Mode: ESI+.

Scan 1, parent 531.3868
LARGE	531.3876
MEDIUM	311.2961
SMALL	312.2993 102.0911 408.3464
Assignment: Best ion formula, uncertain: C27H56NaO8+. Likely class: Organooxygen compounds. Another ion of the same compound would help confirm this. Elutes at 451 s.
Peaks: 311.2961 C20H39O2+; 531.3876 C27H56NaO8+ precursor

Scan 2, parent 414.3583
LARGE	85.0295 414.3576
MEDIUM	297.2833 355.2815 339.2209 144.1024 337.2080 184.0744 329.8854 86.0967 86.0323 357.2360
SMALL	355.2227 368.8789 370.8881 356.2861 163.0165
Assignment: The ion is C24H48NO4+. Likely class: Fatty Acyls. A better scan would help confirm this. Elutes at 428 s.
Peaks: 85.0295 C4H5O2+; 86.0967 C5H12N+; 144.1024 C7H14NO2+; 414.3576 C24H48NO4+ precursor

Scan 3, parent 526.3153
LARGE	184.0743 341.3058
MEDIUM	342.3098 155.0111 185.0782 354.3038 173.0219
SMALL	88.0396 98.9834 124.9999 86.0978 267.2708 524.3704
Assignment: A weak lead: LPS 18:0, C24H48NO9P, [M+H]+. Elutes at 417 s.
Peaks: 155.0111 C3H8O5P+; 173.0219 C3H10O6P+; 184.0743 C5H15NO4P+; 341.3058 C21H41O3+; 354.3038 C21H40NO3+

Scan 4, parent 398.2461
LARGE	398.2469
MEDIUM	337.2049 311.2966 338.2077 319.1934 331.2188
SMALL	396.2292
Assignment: The ion is C26H33NNaO+. Another ion of the same compound would help confirm this. Elutes at 448 s.

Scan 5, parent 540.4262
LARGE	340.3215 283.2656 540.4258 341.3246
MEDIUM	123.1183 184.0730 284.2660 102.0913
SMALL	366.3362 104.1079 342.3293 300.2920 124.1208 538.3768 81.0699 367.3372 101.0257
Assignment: Likely formula C31H57NO6 ([M+H]+, ion C31H58NO6+). Likely class: Fatty Acyls. Elutes at 439 s.
Peaks: 102.0913 C5H12NO+; 104.1079 C5H14NO+; 123.1183 C9H15+; 283.2656 C18H35O2+; 340.3215 C21H42NO2+; 366.3362 C23H44NO2+; 540.4258 C31H58NO6+ precursor
Possible structures for C31H57NO6 [M+H]+ (probability): CCCCCCCCCCCCCCCC(=O)OCCN1C(C)(C)CC(OC(=O)CCC(=O)O)CC1(C)C (in silico) 0.23; other 0.77

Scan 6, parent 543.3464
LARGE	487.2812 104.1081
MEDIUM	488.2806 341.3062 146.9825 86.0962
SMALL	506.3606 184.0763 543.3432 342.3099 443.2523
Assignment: A weak lead: LPS 18:0, C24H48NO9P, [M+NH4]+. Another ion of the same compound would help confirm this. Elutes at 424 s.
Peaks: 86.0962 C5H12N+; 104.1081 C5H14NO+; 184.0763 C12H10NO+; 341.3062 C21H41O3+; 487.2812 C20H44N2O9P+ (C4H8 lost); 543.3432 C24H52N2O9P+ precursor

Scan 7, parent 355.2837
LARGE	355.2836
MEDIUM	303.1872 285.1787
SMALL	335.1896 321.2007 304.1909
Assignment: Best ion formula, uncertain: C21H39O4+. A better scan would help confirm this. Elutes at 456 s.

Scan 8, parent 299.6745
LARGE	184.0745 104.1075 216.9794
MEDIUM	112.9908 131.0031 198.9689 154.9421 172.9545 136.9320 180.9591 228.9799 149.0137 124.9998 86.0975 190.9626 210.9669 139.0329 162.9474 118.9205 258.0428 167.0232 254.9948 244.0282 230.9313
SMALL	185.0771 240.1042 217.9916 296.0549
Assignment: Fragments with one fitting formula: 86.0975 C5H12N+. No confident formula. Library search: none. Elutes at 422 s.

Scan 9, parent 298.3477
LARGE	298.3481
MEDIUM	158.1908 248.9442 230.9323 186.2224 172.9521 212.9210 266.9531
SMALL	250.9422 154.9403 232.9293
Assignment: Best ion formula, uncertain: C20H44N+. Elutes at 407 s.

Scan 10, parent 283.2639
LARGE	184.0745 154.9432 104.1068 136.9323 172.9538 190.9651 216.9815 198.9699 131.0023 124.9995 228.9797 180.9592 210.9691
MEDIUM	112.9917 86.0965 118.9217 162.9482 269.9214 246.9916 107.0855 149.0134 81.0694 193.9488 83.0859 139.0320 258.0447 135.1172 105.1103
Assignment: Fragments with one fitting formula: 83.0859 C6H11+. No confident formula. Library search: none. Elutes at 424 s.

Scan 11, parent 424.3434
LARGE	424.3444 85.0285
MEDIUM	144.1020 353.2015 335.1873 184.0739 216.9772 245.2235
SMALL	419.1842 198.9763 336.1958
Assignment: The ion is C25H46NO4+. A better scan would help confirm this. Elutes at 396 s.
Peaks: 85.0285 C4H5O2+; 144.1020 C7H14NO2+; 424.3444 C25H46NO4+ precursor

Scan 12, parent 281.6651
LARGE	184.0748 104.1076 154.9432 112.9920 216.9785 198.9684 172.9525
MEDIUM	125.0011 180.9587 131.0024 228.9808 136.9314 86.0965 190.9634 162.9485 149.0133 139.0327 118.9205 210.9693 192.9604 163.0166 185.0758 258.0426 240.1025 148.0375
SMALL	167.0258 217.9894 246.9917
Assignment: Reads as inorganic or metal-containing ion. A better scan would help confirm this. Elutes at 422 s.

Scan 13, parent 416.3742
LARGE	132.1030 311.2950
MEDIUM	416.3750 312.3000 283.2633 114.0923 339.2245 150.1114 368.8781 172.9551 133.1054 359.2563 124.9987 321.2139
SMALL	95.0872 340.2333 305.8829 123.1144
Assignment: Best ion formula, uncertain: C24H50NO4+. Another ion of the same compound would help confirm this. Elutes at 441 s.
Peaks: 114.0923 C6H12NO+; 132.1030 C6H14NO2+; 283.2633 C18H35O2+; 311.2950 C20H39O2+; 416.3750 C24H50NO4+ precursor

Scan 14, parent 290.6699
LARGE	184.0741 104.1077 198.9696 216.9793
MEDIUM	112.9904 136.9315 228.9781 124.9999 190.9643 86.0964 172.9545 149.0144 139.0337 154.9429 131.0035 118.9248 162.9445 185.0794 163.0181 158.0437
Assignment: Fragments with one fitting formula: 86.0964 C5H12N+. No confident formula. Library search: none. Elutes at 421 s.

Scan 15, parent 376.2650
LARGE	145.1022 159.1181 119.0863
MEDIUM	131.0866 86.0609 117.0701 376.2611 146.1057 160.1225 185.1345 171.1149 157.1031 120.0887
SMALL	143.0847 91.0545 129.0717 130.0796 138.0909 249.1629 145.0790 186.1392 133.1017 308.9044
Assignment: Likely formula C26H33NO ([M+H]+, ion C26H34NO+). Elutes at 447 s.
Peaks: 86.0609 C4H8NO+; 91.0545 C7H7+; 117.0701 C9H9+; 119.0863 C9H11+; 131.0866 C10H11+; 145.1022 C11H13+; 157.1031 C12H13+; 159.1181 C12H15+; 185.1345 C14H17+; 376.2611 C26H34NO+ precursor

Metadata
Source: Mus musculus
Instrument: impact
Preparation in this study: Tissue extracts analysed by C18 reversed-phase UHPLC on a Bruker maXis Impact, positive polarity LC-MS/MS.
Treatment: GBS colonization
Method: C18 RP-UHPLC positive maXis Impact
Material: cervix
